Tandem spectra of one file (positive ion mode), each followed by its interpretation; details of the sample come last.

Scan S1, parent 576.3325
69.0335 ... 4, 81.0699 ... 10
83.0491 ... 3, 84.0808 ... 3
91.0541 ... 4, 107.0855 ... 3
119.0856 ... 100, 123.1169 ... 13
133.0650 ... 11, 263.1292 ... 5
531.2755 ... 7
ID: Tentative composition C30H51NNaO6S+. Another ion of the same compound would help confirm this. It comes off at 516 s.

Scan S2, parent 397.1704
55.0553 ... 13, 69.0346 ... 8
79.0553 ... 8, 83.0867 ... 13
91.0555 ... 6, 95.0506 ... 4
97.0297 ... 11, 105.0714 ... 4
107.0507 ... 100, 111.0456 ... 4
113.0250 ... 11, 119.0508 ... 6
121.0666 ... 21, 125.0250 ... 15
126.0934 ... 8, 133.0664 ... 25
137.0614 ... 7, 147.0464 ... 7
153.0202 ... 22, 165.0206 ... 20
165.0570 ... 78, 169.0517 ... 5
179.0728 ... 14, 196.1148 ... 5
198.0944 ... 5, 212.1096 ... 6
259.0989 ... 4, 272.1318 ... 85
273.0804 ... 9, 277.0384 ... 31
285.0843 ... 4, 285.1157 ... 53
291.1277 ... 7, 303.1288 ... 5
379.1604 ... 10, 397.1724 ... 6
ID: By mass alone: 83.0867 C6H11+, 79.0553 C6H7+, 69.0346 C4H5O+, 55.0553 C4H7+. Tentative formulas, best first: C21H25N4O2S+ (score 0.26, explains 88%). It comes off at 312 s.

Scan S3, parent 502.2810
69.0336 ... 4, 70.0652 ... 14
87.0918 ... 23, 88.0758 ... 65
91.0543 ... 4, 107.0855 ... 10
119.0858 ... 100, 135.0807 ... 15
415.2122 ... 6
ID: By mass alone: 119.0858 C9H11+, 107.0855 C8H11+, 88.0758 C4H10NO+, 87.0918 C4H11N2+, 70.0652 C4H8N+. It comes off at 405 s.

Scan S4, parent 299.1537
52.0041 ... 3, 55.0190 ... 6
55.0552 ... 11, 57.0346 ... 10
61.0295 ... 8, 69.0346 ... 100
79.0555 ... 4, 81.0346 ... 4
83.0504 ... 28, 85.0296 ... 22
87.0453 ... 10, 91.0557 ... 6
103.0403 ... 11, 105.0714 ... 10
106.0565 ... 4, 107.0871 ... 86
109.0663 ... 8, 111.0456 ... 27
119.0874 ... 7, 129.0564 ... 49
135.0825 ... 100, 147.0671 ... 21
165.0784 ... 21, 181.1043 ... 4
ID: By mass alone: 85.0296 C4H5O2+, 69.0346 C4H5O+, 61.0295 C2H5O2+, 57.0346 C3H5O+, 55.0552 C4H7+. It comes off at 276 s.

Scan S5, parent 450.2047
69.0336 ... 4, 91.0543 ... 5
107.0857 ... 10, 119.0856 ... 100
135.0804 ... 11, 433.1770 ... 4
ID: By mass alone: 119.0856 C9H11+, 107.0857 C8H11+. Tentative formulas, best first: C25H28N3O5+ (score 0.38, explains 85%); C22H32N3O5S+ (score 0.19, explains 85%). It comes off at 455 s.

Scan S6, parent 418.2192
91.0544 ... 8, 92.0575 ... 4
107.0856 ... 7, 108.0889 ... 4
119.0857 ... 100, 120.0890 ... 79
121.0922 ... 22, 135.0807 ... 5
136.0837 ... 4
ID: By mass alone: 119.0857 C9H11+, 107.0856 C8H11+, 91.0544 C7H7+. It comes off at 409 s.

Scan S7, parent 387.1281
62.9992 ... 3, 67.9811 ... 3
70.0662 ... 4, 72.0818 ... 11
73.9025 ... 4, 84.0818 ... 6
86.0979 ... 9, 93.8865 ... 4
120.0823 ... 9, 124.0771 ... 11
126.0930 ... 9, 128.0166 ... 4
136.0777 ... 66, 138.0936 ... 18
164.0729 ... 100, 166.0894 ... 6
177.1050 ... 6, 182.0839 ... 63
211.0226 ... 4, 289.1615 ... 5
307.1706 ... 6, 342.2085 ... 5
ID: By mass alone: 84.0818 C5H10N+, 72.0818 C4H10N+. It comes off at 229 s.

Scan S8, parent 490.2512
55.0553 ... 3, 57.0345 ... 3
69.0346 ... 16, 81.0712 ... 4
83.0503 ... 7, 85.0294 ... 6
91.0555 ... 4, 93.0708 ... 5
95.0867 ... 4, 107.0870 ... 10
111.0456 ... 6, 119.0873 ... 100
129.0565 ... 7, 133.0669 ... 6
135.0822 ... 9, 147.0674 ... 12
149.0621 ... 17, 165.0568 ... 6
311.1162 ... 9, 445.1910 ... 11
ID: Losses from the precursor: C2H7N to 445.1910. By mass alone: 85.0294 C4H5O2+, 83.0503 C5H7O+, 69.0346 C4H5O+. It comes off at 348 s.

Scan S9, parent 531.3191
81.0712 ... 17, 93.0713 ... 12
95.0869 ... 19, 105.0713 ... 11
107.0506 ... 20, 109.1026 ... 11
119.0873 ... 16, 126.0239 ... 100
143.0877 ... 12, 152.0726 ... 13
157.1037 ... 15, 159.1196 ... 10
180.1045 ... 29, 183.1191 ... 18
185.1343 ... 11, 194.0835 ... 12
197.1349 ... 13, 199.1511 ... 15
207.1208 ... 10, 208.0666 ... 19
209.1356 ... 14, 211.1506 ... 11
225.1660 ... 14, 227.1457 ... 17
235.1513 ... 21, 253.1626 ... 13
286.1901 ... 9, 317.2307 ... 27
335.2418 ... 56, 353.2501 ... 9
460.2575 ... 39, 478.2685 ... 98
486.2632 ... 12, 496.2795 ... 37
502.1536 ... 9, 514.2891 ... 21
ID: Losses from the precursor: H2O + NH3 to 496.2795, C2H7N to 486.2632. It comes off at 325 s.

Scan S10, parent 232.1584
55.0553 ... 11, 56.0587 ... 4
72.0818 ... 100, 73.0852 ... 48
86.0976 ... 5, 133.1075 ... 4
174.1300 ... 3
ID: By mass alone: 72.0818 C4H10N+, 55.0553 C4H7+. It comes off at 208 s.

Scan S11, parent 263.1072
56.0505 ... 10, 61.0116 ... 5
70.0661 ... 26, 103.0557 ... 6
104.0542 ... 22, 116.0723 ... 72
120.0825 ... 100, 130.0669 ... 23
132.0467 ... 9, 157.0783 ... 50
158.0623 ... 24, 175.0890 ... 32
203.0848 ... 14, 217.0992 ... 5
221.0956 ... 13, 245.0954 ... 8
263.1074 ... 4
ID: Losses from the precursor: C2H2O to 221.0956, C2H4O2 to 203.0848. By mass alone: 70.0661 C4H8N+, 56.0505 C3H6N+. It comes off at 224 s.

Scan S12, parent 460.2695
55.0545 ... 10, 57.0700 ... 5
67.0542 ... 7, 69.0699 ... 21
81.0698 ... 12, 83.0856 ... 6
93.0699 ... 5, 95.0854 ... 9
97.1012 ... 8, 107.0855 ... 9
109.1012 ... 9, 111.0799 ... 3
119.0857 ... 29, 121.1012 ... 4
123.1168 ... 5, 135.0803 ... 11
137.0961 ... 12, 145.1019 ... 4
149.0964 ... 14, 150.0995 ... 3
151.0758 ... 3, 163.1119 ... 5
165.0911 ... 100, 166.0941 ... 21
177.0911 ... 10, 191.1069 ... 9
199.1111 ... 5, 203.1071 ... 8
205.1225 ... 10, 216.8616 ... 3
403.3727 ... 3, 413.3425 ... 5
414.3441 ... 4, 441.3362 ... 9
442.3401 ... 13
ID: By mass alone: 119.0857 C9H11+, 107.0855 C8H11+, 81.0698 C6H9+, 69.0699 C5H9+, 55.0545 C4H7+. Tentative formulas, best first: C26H38NO6+ (score 0.38, explains 85%). It comes off at 520 s.

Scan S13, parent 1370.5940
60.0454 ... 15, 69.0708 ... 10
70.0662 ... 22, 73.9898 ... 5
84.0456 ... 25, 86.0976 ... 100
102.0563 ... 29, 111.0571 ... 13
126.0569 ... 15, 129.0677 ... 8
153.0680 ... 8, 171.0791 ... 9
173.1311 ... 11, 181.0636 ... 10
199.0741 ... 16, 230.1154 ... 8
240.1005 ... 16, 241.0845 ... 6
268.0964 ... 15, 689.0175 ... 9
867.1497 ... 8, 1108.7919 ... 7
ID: By mass alone: 86.0976 C5H12N+, 84.0456 C4H6NO+, 70.0662 C4H8N+, 69.0708 C5H9+, 60.0454 C2H6NO+. It comes off at 235 s.

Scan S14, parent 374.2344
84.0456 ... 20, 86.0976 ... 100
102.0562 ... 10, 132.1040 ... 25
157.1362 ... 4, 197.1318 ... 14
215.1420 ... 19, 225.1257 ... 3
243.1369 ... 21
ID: Tentative formulas, best first: C22H32NO4+ (score 0.63, explains 66%). If C22H32NO4+: main product ions: 243.1369 C16H19O2+, 86.0976 C5H12N+, 84.0456 C4H6NO+. It comes off at 248 s.

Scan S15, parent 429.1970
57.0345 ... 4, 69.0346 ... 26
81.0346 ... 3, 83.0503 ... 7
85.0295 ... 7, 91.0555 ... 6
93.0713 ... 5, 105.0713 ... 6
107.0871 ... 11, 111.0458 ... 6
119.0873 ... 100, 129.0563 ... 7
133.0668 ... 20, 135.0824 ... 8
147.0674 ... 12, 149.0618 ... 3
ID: By mass alone: 85.0295 C4H5O2+, 83.0503 C5H7O+, 69.0346 C4H5O+. It comes off at 373 s.

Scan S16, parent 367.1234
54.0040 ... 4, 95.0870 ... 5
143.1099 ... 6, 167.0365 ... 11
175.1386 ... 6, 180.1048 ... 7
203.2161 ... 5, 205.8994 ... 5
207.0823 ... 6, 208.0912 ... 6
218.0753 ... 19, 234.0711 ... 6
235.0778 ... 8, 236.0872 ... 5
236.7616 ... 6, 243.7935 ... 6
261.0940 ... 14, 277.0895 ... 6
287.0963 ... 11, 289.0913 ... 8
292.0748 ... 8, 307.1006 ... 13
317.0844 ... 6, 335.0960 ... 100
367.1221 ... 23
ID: Losses from the precursor: CH4O to 335.0960, C2H4O2 to 307.1006. It comes off at 358 s.

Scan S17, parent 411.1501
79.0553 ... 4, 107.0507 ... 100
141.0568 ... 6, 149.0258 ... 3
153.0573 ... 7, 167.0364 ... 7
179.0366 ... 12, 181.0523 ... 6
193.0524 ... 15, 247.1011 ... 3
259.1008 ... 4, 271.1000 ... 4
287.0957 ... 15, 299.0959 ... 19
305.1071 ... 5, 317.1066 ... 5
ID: Tentative formulas, best first: C21H23N4O3S+ (score 0.22, explains 100%). It comes off at 360 s.

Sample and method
Sample origin: Mus musculus
MS platform: Q Exactive
Study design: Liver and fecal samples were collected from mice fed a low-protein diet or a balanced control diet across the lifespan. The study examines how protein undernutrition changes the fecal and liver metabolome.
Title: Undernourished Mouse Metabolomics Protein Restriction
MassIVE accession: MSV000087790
